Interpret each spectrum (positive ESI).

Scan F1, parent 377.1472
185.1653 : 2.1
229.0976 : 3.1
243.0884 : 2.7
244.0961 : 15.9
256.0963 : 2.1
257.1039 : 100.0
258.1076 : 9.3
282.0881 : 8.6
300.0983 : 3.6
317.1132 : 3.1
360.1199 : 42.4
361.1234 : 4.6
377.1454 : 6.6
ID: Likely Riboflavin, Cc1cc2nc3c(=O)[nH]c(=O)nc-3n(CC(O)C(O)C(O)CO)c2cc1C (C17H20N4O6, [M+H]+). Class: Pteridines and derivatives. Confidence 0.80. RT 3.0 min.
Structure candidates for C17H20N4O6 [M+H]+, most likely first: Riboflavin, Cc1cc2nc3c(=O)[nH]c(=O)nc-3n(CC(O)C(O)C(O)CO)c2cc1C: 0.80 | none of these: 0.20
Peak formulas, by exact mass: 377.1454: precursor | 360.1199: C17H18N3O6+ loss of NH3 | 282.0881: C15H12N3O3+ loss of C2H9NO3 | 257.1039: C13H13N4O2+ | 244.0961: C14H14NO3+

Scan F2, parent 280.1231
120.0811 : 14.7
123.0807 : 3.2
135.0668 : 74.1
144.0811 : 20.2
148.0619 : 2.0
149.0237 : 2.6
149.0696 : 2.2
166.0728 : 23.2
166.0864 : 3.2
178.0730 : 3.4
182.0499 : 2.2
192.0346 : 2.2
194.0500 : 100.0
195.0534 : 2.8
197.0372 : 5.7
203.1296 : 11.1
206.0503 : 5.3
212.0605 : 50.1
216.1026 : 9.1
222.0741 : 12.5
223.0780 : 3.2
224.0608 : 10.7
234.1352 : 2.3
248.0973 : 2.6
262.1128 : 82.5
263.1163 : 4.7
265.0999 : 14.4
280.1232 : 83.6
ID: Ion formula probably C12H18N5OS+. Confidence 0.79. RT 3.3 min.
Peak formulas, by exact mass: 280.1232: precursor | 265.0999: C11H15N5OS+• | 262.1128: C12H16N5S+ loss of H2O | 224.0608: C8H10N5OS+ loss of C4H8 | 212.0605: C7H10N5OS+ loss of C5H8 | 206.0503: C8H8N5S+ loss of C4H10O | 203.1296: C11H15N4+ loss of CH3NOS | 194.0500: C7H8N5S+ loss of C5H10O | 166.0728: C6H8N5O+ | 144.0811: C10H10N+ | 135.0668: C6H7N4+ | 120.0811: C8H10N+

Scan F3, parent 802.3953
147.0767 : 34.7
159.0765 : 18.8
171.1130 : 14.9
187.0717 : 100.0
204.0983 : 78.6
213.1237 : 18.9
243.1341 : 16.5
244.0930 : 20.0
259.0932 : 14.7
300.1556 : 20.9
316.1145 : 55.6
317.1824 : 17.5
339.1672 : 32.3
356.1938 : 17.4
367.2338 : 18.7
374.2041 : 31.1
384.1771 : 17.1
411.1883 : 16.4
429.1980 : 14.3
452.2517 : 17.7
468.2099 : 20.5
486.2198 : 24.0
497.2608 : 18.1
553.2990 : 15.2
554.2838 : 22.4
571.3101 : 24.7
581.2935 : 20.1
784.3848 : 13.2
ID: Mass differences fit H2O to 784.3848. By mass alone: 171.1130 C8H15N2O2+, 159.0765 C6H11N2O3+. RT 2.5 min.

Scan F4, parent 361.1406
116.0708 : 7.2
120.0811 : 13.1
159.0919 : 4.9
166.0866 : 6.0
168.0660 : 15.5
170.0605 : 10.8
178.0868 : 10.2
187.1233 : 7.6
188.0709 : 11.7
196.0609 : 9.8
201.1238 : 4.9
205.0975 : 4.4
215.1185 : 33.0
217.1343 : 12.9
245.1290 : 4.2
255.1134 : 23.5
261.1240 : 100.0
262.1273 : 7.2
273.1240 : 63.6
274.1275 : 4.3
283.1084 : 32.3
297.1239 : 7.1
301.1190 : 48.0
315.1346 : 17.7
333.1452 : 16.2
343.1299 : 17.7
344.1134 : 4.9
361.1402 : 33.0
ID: Ion formula probably C18H21N2O6+. Confidence 0.84. RT 2.8 min.
Structure candidates for C18H20N2O6 [M+H]+, most likely first: C=CCN(C(=O)CCC(=O)O)C1CC(=O)N(c2ccc(OC)cc2)C1=O: 0.14 | none of these: 0.86
Peak formulas, by exact mass: 361.1402: precursor | 344.1134: C18H18NO6+ loss of NH3 | 343.1299: C18H19N2O5+ loss of H2O | 333.1452: C17H21N2O5+ loss of CO | 315.1346: C17H19N2O4+ loss of CH2O2 | 301.1190: C16H17N2O4+ loss of C2H4O2 | 297.1239: C17H17N2O3+ loss of CH2O2 + H2O | 283.1084: C16H15N2O3+ loss of C2H6O3 | 273.1240: C15H17N2O3+ loss of C3H4O3 | 261.1240: C14H17N2O3+ | 255.1134: C15H15N2O2+ | 245.1290: C14H17N2O2+ | 217.1343: C13H17N2O+ | 215.1185: C13H15N2O+ | 205.0975: C11H13N2O2+ | 196.0609: C9H10NO4+ | 188.0709: C11H10NO2+ | 187.1233: C12H15N2+ | 178.0868: C10H12NO2+ | 170.0605: C11H8NO+ | 168.0660: C8H10NO3+ | 166.0866: C9H12NO2+ | 159.0919: C10H11N2+ | 120.0811: C8H10N+ | 116.0708: C5H10NO2+

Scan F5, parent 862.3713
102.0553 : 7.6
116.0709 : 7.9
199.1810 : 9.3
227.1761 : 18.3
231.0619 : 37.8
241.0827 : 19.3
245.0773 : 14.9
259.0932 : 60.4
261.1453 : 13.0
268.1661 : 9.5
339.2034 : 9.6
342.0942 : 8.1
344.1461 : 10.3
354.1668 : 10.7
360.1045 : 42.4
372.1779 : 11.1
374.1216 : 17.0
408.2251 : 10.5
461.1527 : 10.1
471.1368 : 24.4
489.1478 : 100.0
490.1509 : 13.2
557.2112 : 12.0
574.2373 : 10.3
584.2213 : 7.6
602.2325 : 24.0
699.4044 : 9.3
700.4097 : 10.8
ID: By mass alone: 116.0709 C5H10NO2+, 102.0553 C4H8NO2+. RT 2.6 min.

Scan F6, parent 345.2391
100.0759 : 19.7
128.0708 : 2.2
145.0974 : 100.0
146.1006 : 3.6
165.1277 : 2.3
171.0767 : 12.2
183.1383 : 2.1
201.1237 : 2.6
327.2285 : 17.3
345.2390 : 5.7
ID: Ion C17H33N2O5+, likely [M+H]+ of C17H32N2O5; structure open. Class: Carboxylic acids and derivatives. Confidence 0.87. RT 3.3 min.
Peak formulas, by exact mass: 345.2390: precursor | 327.2285: C17H31N2O4+ loss of H2O | 171.0767: C7H11N2O3+ | 145.0974: C6H13N2O2+ | 100.0759: C5H10NO+

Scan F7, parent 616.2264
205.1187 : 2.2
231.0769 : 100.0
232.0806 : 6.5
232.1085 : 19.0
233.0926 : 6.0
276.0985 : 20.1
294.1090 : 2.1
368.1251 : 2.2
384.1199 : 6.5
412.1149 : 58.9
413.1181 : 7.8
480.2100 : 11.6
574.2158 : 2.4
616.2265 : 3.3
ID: Ion formula probably C28H34N5O11+. Class: Carboxylic acids and derivatives. Confidence 0.84. RT 3.2 min.
Peak formulas, by exact mass: 616.2265: precursor | 480.2100: C21H30N5O8+ | 412.1149: C20H18N3O7+ | 384.1199: C19H18N3O6+ | 276.0985: C13H14N3O4+ | 233.0926: C12H13N2O3+ | 232.1085: C12H14N3O2+ | 231.0769: C12H11N2O3+

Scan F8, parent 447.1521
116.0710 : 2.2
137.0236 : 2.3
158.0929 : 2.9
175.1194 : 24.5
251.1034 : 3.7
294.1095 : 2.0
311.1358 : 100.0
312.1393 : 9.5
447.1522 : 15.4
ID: Ion formula probably C23H24N2NaO6+. This ion alone may not settle the call. Confidence 0.77. RT 2.9 min.
Peak formulas, by exact mass: 447.1522: precursor | 311.1358: C16H20N2NaO3+

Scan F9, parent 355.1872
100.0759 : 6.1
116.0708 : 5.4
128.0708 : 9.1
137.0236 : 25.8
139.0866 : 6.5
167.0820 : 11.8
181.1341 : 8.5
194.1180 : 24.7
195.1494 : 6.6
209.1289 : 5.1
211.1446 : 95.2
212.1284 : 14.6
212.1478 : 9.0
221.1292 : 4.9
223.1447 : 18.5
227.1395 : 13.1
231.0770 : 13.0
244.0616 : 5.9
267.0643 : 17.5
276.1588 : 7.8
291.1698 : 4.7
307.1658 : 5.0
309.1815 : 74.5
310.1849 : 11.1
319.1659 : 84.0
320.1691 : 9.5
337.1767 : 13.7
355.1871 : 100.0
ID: Ion C17H27N2O6+, likely [M+H]+ of C17H26N2O6; structure open. Confidence 0.83. RT 2.5 min.
Structure candidates for C17H26N2O6 [M+H]+, most likely first: CC(C)CC1C(=O)N2CCCC2C2(O)OC(C(=O)O)(C(C)C)C(=O)N12: 0.27 | none of these: 0.73
Peak formulas, by exact mass: 355.1871: precursor | 337.1767: C17H25N2O5+ loss of H2O | 319.1659: C17H23N2O4+ loss of 2 H2O | 309.1815: C16H25N2O4+ loss of CH2O2 | 307.1658: C16H23N2O4+ loss of CH4O2 | 291.1698: C16H23N2O3+ loss of CH2O2 + H2O | 276.1588: C16H22NO3+ loss of CH5NO3 | 227.1395: C11H19N2O3+ | 223.1447: C12H19N2O2+ | 221.1292: C12H17N2O2+ | 212.1284: C11H18NO3+ | 211.1446: C11H19N2O2+ | 209.1289: C11H17N2O2+ | 195.1494: C11H19N2O+ | 194.1180: C11H16NO2+ | 181.1341: C10H17N2O+ | 167.0820: C8H11N2O2+ | 139.0866: C7H11N2O+ | 137.0236: C7H5O3+ | 128.0708: C6H10NO2+ | 116.0708: C5H10NO2+ | 100.0759: C5H10NO+

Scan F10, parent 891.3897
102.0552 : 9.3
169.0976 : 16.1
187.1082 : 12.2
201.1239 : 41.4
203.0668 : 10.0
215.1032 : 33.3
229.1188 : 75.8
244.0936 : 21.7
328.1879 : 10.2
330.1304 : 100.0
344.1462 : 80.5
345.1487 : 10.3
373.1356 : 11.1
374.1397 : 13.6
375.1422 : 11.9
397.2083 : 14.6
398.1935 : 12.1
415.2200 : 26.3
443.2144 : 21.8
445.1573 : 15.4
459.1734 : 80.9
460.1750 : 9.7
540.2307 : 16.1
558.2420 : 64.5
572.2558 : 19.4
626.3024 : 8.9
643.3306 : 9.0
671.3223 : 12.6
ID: By mass alone: 102.0552 C4H8NO2+. RT 2.6 min.

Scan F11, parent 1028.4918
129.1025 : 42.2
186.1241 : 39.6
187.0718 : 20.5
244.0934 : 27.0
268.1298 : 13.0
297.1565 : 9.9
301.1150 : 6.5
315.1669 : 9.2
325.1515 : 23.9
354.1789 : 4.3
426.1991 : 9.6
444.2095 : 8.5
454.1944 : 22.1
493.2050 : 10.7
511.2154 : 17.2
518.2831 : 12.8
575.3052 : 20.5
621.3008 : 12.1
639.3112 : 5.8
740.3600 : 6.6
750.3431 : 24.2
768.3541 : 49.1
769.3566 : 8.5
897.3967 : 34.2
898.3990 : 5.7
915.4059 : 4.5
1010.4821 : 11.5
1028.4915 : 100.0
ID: Mass differences fit H2O to 1010.4821. By mass alone: 129.1025 C6H13N2O+. RT 2.6 min.

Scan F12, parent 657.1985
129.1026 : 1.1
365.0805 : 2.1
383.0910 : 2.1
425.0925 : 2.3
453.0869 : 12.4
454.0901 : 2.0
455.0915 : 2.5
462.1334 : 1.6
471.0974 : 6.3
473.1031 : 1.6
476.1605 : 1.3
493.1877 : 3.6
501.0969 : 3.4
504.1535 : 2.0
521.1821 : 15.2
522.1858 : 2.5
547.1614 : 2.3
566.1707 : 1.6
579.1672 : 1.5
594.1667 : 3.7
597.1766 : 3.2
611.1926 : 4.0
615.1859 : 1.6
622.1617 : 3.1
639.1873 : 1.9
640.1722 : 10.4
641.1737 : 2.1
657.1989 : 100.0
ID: Mass differences fit NH3 to 640.1722, H2O + NH3 to 622.1617, CH2O2 to 611.1926, C2H4O2 to 597.1766. By mass alone: 129.1026 C6H13N2O+. RT 3.3 min.

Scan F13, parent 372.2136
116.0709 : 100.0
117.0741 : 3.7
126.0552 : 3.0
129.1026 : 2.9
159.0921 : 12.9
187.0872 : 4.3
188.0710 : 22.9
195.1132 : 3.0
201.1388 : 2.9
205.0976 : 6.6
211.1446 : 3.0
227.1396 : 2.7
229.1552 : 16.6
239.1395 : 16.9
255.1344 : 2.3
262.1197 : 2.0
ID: Tentative formulas, best first: C17H30N3O6+ 0.81. Top candidate: [M+H]+ of C17H29N3O6. If C17H30N3O6+: fragments: 239.1395 C12H19N2O3+, 229.1552 C11H21N2O3+, 188.0710 C11H10NO2+, 187.0872 C11H11N2O+, 159.0921 C10H11N2+, 116.0709 C5H10NO2+. RT 2.6 min.

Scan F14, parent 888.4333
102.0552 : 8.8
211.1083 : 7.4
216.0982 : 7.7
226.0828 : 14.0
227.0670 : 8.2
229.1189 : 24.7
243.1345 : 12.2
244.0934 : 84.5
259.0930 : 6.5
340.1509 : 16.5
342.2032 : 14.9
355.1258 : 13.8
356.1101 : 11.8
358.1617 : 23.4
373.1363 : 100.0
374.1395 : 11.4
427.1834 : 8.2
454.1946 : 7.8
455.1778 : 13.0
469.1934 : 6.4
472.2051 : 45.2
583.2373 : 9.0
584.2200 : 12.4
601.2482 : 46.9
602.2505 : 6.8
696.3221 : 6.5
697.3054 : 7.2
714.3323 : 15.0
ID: By mass alone: 102.0552 C4H8NO2+. RT 2.6 min.

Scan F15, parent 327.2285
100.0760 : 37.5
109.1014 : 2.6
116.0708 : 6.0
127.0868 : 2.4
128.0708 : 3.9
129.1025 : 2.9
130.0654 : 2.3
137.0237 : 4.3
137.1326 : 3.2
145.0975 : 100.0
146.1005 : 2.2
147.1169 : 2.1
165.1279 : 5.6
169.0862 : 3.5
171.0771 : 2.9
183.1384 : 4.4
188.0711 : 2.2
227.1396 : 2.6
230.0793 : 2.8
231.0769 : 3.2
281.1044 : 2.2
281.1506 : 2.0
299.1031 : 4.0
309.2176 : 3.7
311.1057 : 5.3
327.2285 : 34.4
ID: Ion formula probably C17H31N2O4+. This ion alone may not settle the call. Confidence 0.79. RT 3.3 min.
Peak formulas, by exact mass: 327.2285: precursor | 183.1384: C11H19O2+ | 165.1279: C11H17O+ | 145.0975: C6H13N2O2+ | 137.0237: C7H5O3+ | 116.0708: C5H10NO2+ | 100.0760: C5H10NO+

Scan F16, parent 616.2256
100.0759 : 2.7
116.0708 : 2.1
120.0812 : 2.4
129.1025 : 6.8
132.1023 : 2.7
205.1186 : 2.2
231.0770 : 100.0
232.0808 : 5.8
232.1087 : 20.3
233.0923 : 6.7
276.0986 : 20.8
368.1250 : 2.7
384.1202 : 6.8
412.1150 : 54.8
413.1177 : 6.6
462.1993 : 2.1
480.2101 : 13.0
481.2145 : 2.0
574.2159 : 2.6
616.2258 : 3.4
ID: Ion formula probably C28H34N5O11+. Confidence 0.84. RT 2.8 min.
Peak formulas, by exact mass: 616.2258: precursor | 480.2101: C21H30N5O8+ | 412.1150: C20H18N3O7+ | 384.1202: C19H18N3O6+ | 276.0986: C13H14N3O4+ | 233.0923: C12H13N2O3+ | 232.1087: C12H14N3O2+ | 231.0770: C12H11N2O3+ | 129.1025: C6H13N2O+

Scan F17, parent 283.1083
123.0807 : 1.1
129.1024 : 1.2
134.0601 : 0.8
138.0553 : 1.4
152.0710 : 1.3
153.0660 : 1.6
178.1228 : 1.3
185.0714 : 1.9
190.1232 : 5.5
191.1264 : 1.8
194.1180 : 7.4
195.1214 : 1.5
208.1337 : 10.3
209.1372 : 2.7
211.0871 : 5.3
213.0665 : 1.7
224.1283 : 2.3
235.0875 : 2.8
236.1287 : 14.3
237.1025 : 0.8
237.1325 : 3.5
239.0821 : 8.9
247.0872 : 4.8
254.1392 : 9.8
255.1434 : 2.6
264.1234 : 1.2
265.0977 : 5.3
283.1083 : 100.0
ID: Ion C16H15N2O3+, likely [M+H]+ of C16H14N2O3; structure open. RT 2.7 min.

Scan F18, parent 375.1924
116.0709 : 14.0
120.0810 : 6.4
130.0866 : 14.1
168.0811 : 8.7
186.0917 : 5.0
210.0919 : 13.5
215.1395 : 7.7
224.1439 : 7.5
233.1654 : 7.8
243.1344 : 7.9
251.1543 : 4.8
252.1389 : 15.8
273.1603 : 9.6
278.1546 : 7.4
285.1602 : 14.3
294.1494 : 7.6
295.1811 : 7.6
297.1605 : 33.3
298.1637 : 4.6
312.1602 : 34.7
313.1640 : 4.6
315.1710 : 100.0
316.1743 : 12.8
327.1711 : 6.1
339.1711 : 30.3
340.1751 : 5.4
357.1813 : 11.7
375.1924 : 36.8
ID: Ion C20H27N2O5+, likely [M+H]+ of C20H26N2O5; structure open. Confidence 0.85. RT 2.6 min.
Peak formulas, by exact mass: 375.1924: precursor | 357.1813: C20H25N2O4+ loss of H2O | 339.1711: C20H23N2O3+ loss of 2 H2O | 327.1711: C19H23N2O3+ loss of CH4O2 | 315.1710: C18H23N2O3+ loss of C2H4O2 | 312.1602: C19H22NO3+ loss of CH5NO2 | 297.1605: C18H21N2O2+ loss of C2H6O3 | 295.1811: C19H23N2O+ loss of CH4O4 | 294.1494: C19H20NO2+ loss of CH7NO3 | 285.1602: C17H21N2O2+ loss of C3H6O3 | 278.1546: C19H20NO+ loss of CH7NO4 | 273.1603: C16H21N2O2+ | 252.1389: C17H18NO+ | 251.1543: C17H19N2+ | 243.1344: C11H19N2O4+ | 233.1654: C14H21N2O+ | 224.1439: C16H18N+ | 215.1395: C10H19N2O3+ | 210.0919: C14H12NO+ | 186.0917: C12H12NO+ | 168.0811: C12H10N+ | 130.0866: C6H12NO2+ | 120.0810: C8H10N+ | 116.0709: C5H10NO2+

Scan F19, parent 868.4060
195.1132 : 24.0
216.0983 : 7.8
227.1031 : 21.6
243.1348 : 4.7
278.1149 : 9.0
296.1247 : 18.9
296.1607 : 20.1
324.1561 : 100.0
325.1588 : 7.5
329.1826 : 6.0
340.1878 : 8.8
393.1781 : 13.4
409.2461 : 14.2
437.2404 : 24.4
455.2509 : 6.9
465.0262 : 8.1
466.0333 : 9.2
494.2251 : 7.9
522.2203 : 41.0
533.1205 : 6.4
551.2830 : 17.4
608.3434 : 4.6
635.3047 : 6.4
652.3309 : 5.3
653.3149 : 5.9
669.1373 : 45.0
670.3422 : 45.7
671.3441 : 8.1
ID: Ion formula probably C37H58N9O15+. This scan alone may not settle the call. Confidence 0.77. RT 2.5 min.
Peak formulas, by exact mass: 533.1205: C16H21N8O13+ | 195.1132: C10H15N2O2+

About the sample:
Organism or sample type: Streptomyces sp.
Acquired on: Q Exactive
Study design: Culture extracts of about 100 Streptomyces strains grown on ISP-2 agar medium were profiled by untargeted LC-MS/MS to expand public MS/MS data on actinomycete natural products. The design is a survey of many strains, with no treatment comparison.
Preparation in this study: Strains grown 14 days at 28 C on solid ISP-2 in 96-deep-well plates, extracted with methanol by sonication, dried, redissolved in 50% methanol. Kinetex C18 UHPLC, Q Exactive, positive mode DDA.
Sample: time: 14 days; medium: ISP-2 agar; method: C18 reversed phase, positive mode DDA, Q Exactive; material: culture extract; extract: methanol
Project: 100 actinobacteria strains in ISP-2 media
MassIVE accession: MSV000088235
